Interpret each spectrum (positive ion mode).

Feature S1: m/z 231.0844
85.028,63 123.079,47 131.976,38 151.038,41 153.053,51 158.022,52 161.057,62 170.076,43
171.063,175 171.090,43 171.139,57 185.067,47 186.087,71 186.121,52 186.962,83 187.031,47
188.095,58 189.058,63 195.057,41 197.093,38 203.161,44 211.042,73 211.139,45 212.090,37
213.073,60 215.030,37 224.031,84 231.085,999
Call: Ion formula probably C8H16NaO6+. This ion alone may not settle the call. Elutes at 0.8 min.

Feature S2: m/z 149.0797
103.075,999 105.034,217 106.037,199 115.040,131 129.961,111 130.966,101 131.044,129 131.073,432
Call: Ion formula probably C6H13O4+. This scan alone may not settle the call. Elutes at 0.8 min.

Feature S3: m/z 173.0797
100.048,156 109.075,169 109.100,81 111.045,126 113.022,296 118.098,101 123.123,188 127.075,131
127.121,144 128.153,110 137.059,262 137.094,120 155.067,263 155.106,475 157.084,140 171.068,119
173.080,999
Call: Ion formula probably C8H13O4+. This scan alone may not settle the call. Elutes at 0.9 min.

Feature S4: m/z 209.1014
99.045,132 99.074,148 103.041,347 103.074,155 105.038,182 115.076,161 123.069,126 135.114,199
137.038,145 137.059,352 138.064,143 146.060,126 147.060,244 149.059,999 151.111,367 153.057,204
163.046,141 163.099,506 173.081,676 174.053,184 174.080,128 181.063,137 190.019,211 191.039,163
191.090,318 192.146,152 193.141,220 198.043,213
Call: Ion formula probably C8H17O6+. Some main peaks are unassigned, so the spectrum may be mixed. Elutes at 0.9 min.

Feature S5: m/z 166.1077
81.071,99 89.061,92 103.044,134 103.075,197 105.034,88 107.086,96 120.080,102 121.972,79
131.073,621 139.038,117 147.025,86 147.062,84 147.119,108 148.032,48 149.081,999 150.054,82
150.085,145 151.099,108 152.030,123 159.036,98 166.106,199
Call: Ion formula probably C6H16NO4+. The call may need more than this one scan. Elutes at 0.9 min.

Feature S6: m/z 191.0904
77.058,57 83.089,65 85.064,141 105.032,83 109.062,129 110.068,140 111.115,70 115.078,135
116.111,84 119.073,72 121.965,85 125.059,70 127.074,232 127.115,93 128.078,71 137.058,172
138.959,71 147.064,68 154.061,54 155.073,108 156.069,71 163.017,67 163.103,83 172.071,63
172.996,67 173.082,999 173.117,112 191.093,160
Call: Ion formula probably C8H15O5+. Elutes at 0.9 min.

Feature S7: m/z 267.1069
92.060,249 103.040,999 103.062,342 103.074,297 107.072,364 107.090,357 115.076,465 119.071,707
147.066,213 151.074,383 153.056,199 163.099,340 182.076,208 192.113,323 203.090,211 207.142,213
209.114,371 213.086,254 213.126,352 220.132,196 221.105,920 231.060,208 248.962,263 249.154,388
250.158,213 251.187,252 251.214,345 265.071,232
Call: Precursor loses CH2O2 + H2O to 203.090. By mass alone: 119.071 C5H11O3+, 115.076 C6H11O2+. No confident formula. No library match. Elutes at 1.0 min.

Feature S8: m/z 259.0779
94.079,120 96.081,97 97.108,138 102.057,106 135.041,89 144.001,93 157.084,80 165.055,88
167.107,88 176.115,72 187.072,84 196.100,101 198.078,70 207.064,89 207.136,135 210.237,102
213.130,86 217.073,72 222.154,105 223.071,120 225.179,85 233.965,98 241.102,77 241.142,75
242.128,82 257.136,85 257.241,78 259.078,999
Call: Ion formula probably C9H16NaO7+. This ion alone may not settle the call. Elutes at 1.0 min.

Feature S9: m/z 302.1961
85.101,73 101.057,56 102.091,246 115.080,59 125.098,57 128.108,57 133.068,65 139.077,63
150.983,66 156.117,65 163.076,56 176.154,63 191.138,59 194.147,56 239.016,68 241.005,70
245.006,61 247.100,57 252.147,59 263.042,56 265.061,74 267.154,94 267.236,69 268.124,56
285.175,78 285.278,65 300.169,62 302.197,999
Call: Ion formula probably C15H28NO5+. This scan alone may not settle the call. Elutes at 1.3 min.

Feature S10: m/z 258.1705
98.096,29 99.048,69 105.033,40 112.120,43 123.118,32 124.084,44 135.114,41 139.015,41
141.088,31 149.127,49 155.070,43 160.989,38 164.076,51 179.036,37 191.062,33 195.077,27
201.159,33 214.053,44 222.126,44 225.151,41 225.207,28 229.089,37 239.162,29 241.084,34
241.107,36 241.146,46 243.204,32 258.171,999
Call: Ion formula probably C13H24NO4+. This scan alone may not settle the call. Elutes at 1.4 min.

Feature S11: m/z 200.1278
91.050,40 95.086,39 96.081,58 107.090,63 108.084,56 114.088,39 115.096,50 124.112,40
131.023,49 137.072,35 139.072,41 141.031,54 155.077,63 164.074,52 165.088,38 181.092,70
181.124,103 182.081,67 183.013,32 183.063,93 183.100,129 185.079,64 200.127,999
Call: Ion formula probably C10H18NO3+. Elutes at 1.4 min.

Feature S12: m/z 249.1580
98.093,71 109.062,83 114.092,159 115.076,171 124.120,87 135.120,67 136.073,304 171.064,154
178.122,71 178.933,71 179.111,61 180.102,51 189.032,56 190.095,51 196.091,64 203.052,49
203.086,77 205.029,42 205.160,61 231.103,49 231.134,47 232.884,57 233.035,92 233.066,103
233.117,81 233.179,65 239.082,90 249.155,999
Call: Ion formula probably C12H22N2NaO2+. This ion alone may not settle the call. Elutes at 1.4 min.

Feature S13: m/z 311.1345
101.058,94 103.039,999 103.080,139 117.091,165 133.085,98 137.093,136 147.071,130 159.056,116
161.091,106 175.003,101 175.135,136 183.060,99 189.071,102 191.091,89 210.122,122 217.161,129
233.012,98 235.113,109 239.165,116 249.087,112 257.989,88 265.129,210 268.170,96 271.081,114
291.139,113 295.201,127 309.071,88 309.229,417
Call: Precursor loses CH2O2 to 265.129. By mass alone: 161.091 C6H13N2O3+, 103.039 C4H7O3+. No confident formula. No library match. Elutes at 1.5 min.

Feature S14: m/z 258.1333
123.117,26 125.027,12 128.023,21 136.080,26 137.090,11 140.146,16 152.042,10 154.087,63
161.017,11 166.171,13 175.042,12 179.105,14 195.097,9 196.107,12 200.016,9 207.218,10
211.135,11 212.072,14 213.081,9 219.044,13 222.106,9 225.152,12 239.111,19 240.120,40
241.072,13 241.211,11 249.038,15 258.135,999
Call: Ion formula probably C12H20NO5+. Elutes at 1.5 min.

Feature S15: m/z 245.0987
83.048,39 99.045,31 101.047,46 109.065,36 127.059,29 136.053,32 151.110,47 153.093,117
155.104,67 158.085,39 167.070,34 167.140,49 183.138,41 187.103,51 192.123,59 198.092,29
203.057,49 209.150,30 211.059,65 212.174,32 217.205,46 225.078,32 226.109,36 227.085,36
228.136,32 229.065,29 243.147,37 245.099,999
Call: By mass alone: 109.065 C7H9O+. No confident formula. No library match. Elutes at 1.6 min.

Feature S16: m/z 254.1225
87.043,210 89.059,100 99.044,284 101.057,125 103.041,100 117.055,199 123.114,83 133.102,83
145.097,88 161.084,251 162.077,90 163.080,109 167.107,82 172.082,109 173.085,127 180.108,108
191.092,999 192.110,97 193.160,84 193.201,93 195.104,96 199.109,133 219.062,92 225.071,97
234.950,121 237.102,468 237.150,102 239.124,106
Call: By mass alone: 133.102 C10H13+, 117.055 C5H9O3+, 89.059 C4H9O2+, 87.043 C4H7O2+. No confident formula. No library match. Elutes at 1.6 min.

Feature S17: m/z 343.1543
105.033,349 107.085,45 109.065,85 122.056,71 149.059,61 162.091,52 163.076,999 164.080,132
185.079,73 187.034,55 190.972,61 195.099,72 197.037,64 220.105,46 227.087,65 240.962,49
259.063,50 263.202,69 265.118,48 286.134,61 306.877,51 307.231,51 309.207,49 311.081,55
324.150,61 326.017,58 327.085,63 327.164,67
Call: Tentatively Di(propylene glycol) dibenzoate, CC(COCC(C)OC(=O)c1ccccc1)OC(=O)c1ccccc1 (C20H22O5, [M+H]+). Class: Benzene and substituted derivatives. Elutes at 1.6 min.
Fragment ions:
  105.033: C7H5O+
  107.085: C8H11+
  109.065: C7H9O+
  149.059: C9H9O2+
  163.076: C10H11O2+
  185.079: C9H13O4+
  227.087: C18H11+
Chance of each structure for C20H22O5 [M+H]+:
  Di(propylene glycol) dibenzoate, CC(COCC(C)OC(=O)c1ccccc1)OC(=O)c1ccccc1, p=54%
  2-(2-benzoyloxypropoxy)propyl benzoate, CC(COC(=O)c1ccccc1)OCC(C)OC(=O)c1ccccc1, p=8%
  3-(3-benzoyloxypropoxy)propyl benzoate, O=C(OCCCOCCCOC(=O)c1ccccc1)c1ccccc1, p=6%
  none of these, p=32%

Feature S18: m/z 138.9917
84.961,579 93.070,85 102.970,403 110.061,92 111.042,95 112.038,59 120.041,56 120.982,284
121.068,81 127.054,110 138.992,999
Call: Likely metal adduct ion. Elutes at 1.6 min.

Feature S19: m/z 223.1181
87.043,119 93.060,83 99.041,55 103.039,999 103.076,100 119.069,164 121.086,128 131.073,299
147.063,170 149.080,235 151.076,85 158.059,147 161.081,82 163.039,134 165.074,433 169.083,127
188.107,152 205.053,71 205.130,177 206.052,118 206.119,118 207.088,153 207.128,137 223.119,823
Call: Ion formula probably C9H19O6+. This scan alone may not settle the call. Elutes at 1.8 min.

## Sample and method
Acquired on: maXis
Study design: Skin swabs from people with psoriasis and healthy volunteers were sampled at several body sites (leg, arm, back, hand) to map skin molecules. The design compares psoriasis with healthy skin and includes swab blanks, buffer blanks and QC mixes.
Run type: blank
Title: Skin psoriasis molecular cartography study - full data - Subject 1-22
